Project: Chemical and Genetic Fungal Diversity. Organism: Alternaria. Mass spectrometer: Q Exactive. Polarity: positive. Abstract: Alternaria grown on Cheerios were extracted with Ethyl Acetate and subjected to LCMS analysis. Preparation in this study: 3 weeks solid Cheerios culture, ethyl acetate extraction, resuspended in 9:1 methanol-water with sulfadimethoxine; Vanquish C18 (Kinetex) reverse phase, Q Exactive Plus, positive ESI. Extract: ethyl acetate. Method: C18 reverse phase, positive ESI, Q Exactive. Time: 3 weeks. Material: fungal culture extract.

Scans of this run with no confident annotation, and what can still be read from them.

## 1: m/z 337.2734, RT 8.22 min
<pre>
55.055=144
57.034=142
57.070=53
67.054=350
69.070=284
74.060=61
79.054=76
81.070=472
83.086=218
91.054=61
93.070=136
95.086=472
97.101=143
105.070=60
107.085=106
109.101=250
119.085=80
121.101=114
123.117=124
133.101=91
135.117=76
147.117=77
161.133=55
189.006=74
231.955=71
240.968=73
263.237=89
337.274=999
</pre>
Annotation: Tentatively the lipid MG 18:2 (C21H38O4, [M+H-H2O]+).
Annotated peaks: 55.055 = C4H7+; 57.034 = C3H5O+; 57.070 = C4H9+; 67.054 = C5H7+; 69.070 = C5H9+; 79.054 = C6H7+; 81.070 = C6H9+; 83.086 = C6H11+; 91.054 = C7H7+; 93.070 = C7H9+; 95.086 = C7H11+; 97.101 = C7H13+; 105.070 = C8H9+; 107.085 = C8H11+; 109.101 = C8H13+; 119.085 = C9H11+; 123.117 = C9H15+; 133.101 = C10H13+; 135.117 = C10H15+; 147.117 = C11H15+; 161.133 = C12H17+; 263.237 = C18H31O+ (C3H6O2 lost); 337.274 = C21H37O3+ (precursor)

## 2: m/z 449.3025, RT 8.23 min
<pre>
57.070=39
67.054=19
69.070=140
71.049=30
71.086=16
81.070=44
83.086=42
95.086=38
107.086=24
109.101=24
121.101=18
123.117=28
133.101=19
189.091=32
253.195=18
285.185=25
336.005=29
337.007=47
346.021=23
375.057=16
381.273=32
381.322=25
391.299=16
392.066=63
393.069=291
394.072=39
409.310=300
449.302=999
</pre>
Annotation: Ion formula probably C28H42NaO3+.
Annotated peaks: 57.070 = C4H9+; 67.054 = C5H7+; 69.070 = C5H9+; 71.049 = C4H7O+; 71.086 = C5H11+; 81.070 = C6H9+; 83.086 = C6H11+; 95.086 = C7H11+; 107.086 = C8H11+; 109.101 = C8H13+; 123.117 = C9H15+; 133.101 = C10H13+; 189.091 = C12H13O2+; 253.195 = C19H25+; 285.185 = C19H25O2+; 391.299 = C28H39O+ (H3NaO2 lost); 409.310 = C28H41O2+ (HNaO lost); 449.302 = C28H42NaO3+ (precursor)

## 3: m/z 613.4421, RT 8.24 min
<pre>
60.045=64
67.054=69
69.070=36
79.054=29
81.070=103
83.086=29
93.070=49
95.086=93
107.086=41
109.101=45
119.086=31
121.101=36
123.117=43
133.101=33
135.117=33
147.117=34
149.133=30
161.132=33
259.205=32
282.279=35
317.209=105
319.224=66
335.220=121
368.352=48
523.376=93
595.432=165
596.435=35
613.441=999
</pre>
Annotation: Losses from the precursor: H2O to 595.432. By mass alone: 161.132 C12H17+, 149.133 C11H17+, 147.117 C11H15+, 135.117 C10H15+, 133.101 C10H13+, 123.117 C9H15+, 119.086 C9H11+, 109.101 C8H13+, 107.086 C8H11+, 95.086 C7H11+, 93.070 C7H9+, 83.086 C6H11+, 81.070 C6H9+, 79.054 C6H7+, 69.070 C5H9+, 67.054 C5H7+, 60.045 C2H6NO+. Formula: undetermined. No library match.

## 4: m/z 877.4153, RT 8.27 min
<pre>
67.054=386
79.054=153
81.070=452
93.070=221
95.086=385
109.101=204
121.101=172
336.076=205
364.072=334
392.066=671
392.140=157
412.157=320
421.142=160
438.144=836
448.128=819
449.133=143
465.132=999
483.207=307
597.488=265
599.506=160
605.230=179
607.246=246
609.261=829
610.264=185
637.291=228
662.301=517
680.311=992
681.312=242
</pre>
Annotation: By mass alone: 109.101 C8H13+, 95.086 C7H11+, 93.070 C7H9+, 81.070 C6H9+, 79.054 C6H7+, 67.054 C5H7+. Formula: undetermined. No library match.

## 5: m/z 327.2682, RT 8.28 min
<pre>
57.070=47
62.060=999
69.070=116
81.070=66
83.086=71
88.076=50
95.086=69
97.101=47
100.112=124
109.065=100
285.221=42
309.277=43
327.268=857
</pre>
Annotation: By mass alone: 109.065 C7H9O+, 100.112 C6H14N+, 95.086 C7H11+, 88.076 C4H10NO+, 83.086 C6H11+, 81.070 C6H9+, 69.070 C5H9+, 62.060 C2H8NO+. Formula: undetermined. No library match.

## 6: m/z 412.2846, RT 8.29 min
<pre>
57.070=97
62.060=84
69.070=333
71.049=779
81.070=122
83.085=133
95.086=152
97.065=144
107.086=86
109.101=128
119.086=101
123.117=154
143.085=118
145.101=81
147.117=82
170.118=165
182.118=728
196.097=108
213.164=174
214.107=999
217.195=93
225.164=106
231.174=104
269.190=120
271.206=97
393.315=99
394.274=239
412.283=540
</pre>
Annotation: Ion formula probably C26H38NO3+.
Annotated peaks: 57.070 = C4H9+; 62.060 = C2H8NO+; 69.070 = C5H9+; 71.049 = C4H7O+; 81.070 = C6H9+; 83.085 = C6H11+; 95.086 = C7H11+; 97.065 = C6H9O+; 107.086 = C8H11+; 109.101 = C8H13+; 119.086 = C9H11+; 123.117 = C9H15+; 143.085 = C11H11+; 145.101 = C11H13+; 147.117 = C11H15+; 170.118 = C9H16NO2+; 182.118 = C10H16NO2+; 196.097 = C10H14NO3+; 213.164 = C16H21+; 217.195 = C16H25+; 225.164 = C17H21+; 231.174 = C16H23O+; 269.190 = C19H25O+; 271.206 = C19H27O+; 394.274 = C26H36NO2+ (H2O lost); 412.283 = C26H38NO3+ (precursor)

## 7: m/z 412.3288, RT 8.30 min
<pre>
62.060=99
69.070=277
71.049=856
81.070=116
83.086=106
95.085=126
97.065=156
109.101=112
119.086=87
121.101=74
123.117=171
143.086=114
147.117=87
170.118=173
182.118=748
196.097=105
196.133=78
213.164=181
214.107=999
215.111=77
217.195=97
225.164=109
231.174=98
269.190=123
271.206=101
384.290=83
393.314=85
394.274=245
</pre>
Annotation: By mass alone: 170.118 C9H16NO2+, 147.117 C11H15+, 143.086 C11H11+, 123.117 C9H15+, 119.086 C9H11+, 109.101 C8H13+, 97.065 C6H9O+, 95.085 C7H11+, 83.086 C6H11+, 81.070 C6H9+, 71.049 C4H7O+, 69.070 C5H9+, 62.060 C2H8NO+. Formula: undetermined. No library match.

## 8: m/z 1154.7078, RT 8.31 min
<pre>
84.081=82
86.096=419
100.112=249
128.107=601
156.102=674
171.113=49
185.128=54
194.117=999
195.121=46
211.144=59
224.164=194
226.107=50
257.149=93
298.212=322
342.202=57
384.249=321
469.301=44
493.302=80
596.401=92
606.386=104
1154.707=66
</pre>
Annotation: [M+H]+ of C59H95N9O14; a weak lead is Clavariopsin G, CCC(C)C1C(=O)N(C)C(CC(C)C)C(=O)NCC(=O)N(C)C(C(C)C)C(=O)NC(Cc2ccc(OC)cc2)C(=O)OC(C(C)C)C(=O)N2CCCCC2C(=O)N(C)C(C(C)C)C(=O)NC(C(C)C)C(=O)N(C)C(CC(=O)O)C(=O)N1C or something close to it. Class: Peptidomimetics.
Annotated peaks: 84.081 = C5H10N+; 86.096 = C5H12N+; 100.112 = C6H14N+; 128.107 = C7H14NO+; 156.102 = C8H14NO2+; 171.113 = C8H15N2O2+; 185.128 = C9H17N2O2+; 194.117 = C11H16NO2+; 211.144 = C11H19N2O2+; 224.164 = C13H22NO2+; 226.107 = C11H16NO4+; 257.149 = C12H21N2O4+; 298.212 = C15H28N3O3+; 342.202 = C16H28N3O5+; 384.249 = C19H34N3O5+; 1154.707 = C59H96N9O14+ (precursor)
